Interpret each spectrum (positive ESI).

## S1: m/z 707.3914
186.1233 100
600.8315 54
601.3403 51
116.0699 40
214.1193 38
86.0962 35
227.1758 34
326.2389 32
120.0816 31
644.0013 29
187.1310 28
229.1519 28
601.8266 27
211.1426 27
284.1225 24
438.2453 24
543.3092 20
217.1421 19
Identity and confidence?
Low-mass fragments fit 120.0816 C8H10N+, 116.0699 C5H10NO2+, 86.0962 C5H12N+. Commonly read as 120.0816 (phenylalanine immonium), 86.0962 (leucine or isoleucine immonium), though other structures fit. Formula: undetermined. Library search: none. Eluted at 2.9 min.

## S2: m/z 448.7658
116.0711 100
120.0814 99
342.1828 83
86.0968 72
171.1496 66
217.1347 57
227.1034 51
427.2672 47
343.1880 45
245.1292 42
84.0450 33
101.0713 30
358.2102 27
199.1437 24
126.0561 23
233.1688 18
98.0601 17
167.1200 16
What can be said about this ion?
Low-mass fragments fit 171.1496 C9H19N2O+, 120.0814 C8H10N+, 116.0711 C5H10NO2+, 101.0713 C4H9N2O+, 86.0968 C5H12N+, 84.0450 C4H6NO+. Commonly read as 120.0814 (phenylalanine immonium), 86.0968 (leucine or isoleucine immonium), 84.0450 (glutamate or glutamine fragment), though other structures fit. Formula: undetermined. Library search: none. Eluted at 3.0 min.

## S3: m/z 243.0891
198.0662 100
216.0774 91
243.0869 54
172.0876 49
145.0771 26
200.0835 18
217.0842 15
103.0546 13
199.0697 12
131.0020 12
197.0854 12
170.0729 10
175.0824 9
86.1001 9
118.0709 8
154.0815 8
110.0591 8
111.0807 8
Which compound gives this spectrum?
[M+H]+ of C12H10N4O2, probably lumichrome, Cc1cc2nc3[nH]c(=O)[nH]c(=O)c3nc2cc1C. Estimated probability 0.82. Eluted at 3.0 min.
Structure candidates for C12H10N4O2 [M+H]+, most likely first: lumichrome, Cc1cc2nc3[nH]c(=O)[nH]c(=O)c3nc2cc1C (0.82); none of these (0.18)
Peaks: 103.0546 C8H7+; 172.0876 C10H10N3+ (C2HNO2 lost); 198.0662 C11H8N3O+ (CH3NO lost); 216.0774 C11H10N3O2+ (HCN lost); 217.0842 C11H11N3O2+•; 243.0869 C12H11N4O2+ precursor

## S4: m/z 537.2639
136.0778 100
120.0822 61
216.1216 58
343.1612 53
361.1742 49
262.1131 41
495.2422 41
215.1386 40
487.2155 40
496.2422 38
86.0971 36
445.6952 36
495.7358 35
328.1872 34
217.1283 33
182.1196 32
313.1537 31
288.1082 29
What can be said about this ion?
Low-mass fragments fit 86.0971 C5H12N+. Commonly read as 86.0971 (leucine or isoleucine immonium), though other structures fit. Formula: undetermined. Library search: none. Eluted at 3.0 min.

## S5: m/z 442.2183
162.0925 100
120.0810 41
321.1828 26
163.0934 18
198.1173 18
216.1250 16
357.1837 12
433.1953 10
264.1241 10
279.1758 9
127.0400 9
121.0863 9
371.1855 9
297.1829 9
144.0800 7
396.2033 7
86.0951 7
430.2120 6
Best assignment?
Low-mass fragments fit 144.0800 C10H10N+, 120.0810 C8H10N+. Commonly read as 120.0810 (phenylalanine immonium), though other structures fit. Formula: undetermined. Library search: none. Eluted at 3.0 min.

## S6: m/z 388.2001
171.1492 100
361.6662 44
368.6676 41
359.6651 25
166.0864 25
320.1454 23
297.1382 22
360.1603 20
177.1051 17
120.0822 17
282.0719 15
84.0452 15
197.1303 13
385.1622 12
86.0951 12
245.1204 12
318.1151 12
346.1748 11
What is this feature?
Mass differences fit C3H9NO2 to 297.1382. Low-mass fragments fit 84.0452 C4H6NO+. Formula: undetermined. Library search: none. Eluted at 3.1 min.

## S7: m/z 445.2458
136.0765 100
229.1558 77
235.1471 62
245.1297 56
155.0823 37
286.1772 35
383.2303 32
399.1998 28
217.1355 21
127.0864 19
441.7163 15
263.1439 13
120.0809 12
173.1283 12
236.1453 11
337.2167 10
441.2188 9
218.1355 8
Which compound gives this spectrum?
Low-mass fragments fit 136.0765 C8H10NO+, 120.0809 C8H10N+. Commonly read as 136.0765 (tyrosine immonium), though other structures fit. Formula: undetermined. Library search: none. Eluted at 3.1 min.

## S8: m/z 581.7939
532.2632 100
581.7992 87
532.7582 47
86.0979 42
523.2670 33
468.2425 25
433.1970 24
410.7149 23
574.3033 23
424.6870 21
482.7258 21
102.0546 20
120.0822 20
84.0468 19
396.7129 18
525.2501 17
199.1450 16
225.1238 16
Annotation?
Low-mass fragments fit 102.0546 C4H8NO2+. Formula: undetermined. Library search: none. Eluted at 3.1 min.

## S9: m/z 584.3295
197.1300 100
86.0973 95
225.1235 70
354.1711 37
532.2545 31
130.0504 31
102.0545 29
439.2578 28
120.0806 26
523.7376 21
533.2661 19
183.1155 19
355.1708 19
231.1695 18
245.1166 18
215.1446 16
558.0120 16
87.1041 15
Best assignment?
Low-mass fragments fit 130.0504 C5H8NO3+, 120.0806 C8H10N+, 102.0545 C4H8NO2+, 86.0973 C5H12N+. Commonly read as 120.0806 (phenylalanine immonium), 86.0973 (leucine or isoleucine immonium), though other structures fit. Formula: undetermined. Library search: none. Eluted at 3.1 min.

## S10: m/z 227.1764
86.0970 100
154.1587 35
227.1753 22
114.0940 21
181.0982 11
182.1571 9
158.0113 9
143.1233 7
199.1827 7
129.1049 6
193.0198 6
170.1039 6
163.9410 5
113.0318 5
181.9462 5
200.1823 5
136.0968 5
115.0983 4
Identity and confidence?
C12H23N2O2+; most likely C12H22N2O2 as [M+H]+. No structure assigned. This scan alone may not settle the call. Estimated probability 0.90. Eluted at 3.2 min.
Structure candidates for C12H22N2O2 [M+H]+, most likely first: Cyclo(L-leucyl-leucyl), CC(C)CC1NC(=O)C(CC(C)C)NC1=O (0.30); Cyclo-(Leu-Ile), CCC(C)C1N=C(O)C(CC(C)C)N=C1O (0.09); cyclo(L-isoleucyl-isoleucyl), CCC(C)C1NC(=O)C(C(C)CC)NC1=O (0.05); none of these (0.56)
Peaks: 86.0970 C5H12N+; 154.1587 C10H20N+ (C2H3NO2 lost); 227.1753 C12H23N2O2+ precursor

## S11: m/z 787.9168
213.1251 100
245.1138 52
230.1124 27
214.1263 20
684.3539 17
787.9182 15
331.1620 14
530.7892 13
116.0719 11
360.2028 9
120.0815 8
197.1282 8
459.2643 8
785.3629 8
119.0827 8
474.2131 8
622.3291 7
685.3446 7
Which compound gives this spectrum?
Low-mass fragments fit 120.0815 C8H10N+. Formula: undetermined. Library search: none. Eluted at 3.2 min.

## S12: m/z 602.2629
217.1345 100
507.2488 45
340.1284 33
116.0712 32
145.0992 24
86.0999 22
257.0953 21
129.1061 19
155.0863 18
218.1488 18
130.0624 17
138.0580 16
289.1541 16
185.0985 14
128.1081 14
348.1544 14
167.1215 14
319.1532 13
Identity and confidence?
C29H40N5O7S+; most likely C29H39N5O7S as [M+H]+. No structure assigned. This scan alone may not settle the call. Estimated probability 0.83. Eluted at 3.2 min.
Structure candidates for C29H39N5O7S [M+H]+, most likely first: CSCCC(NC(=O)C1CCC(=O)N1)C(=O)N1CCCC1C(=O)NC(Cc1ccccc1)C(=O)N1CCCC1C(=O)O (in silico) (0.18); none of these (0.82)
Peaks: 116.0712 C5H10NO2+; 138.0580 C4H12NO2S+; 155.0863 C12H11+; 185.0985 C10H17OS+; 217.1345 C13H17N2O+; 218.1488 C9H20N3O3+; 289.1541 C16H21N2O3+

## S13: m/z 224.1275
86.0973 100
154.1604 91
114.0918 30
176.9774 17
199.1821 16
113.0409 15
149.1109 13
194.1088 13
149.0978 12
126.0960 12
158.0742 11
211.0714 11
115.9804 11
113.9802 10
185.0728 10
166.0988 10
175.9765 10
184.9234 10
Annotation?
Tentative composition C12H18NO3+. Some main peaks are unassigned, so the spectrum may be mixed. Eluted at 3.2 min.

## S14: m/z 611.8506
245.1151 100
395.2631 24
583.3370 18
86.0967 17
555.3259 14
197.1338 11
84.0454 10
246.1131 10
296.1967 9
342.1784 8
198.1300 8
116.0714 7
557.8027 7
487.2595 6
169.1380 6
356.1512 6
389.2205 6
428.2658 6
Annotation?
Low-mass fragments fit 116.0714 C5H10NO2+, 86.0967 C5H12N+. Commonly read as 86.0967 (leucine or isoleucine immonium), though other structures fit. Formula: undetermined. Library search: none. Eluted at 3.2 min.

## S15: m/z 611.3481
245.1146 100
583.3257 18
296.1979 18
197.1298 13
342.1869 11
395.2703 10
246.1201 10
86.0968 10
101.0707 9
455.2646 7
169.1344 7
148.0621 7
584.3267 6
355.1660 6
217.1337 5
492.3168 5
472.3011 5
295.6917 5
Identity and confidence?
Low-mass fragments fit 169.1344 C9H17N2O+, 101.0707 C4H9N2O+, 86.0968 C5H12N+. Formula: undetermined. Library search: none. Eluted at 3.2 min.

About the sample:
Species: Prevotella sp. oral taxon 317
Mass spectrometer: maXis
Material: bacterial culture
Time: 72 h anaerobic incubation
Extract: methanol
Method: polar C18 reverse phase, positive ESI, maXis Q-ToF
Strain: Prevotella sp. F0108
Medium: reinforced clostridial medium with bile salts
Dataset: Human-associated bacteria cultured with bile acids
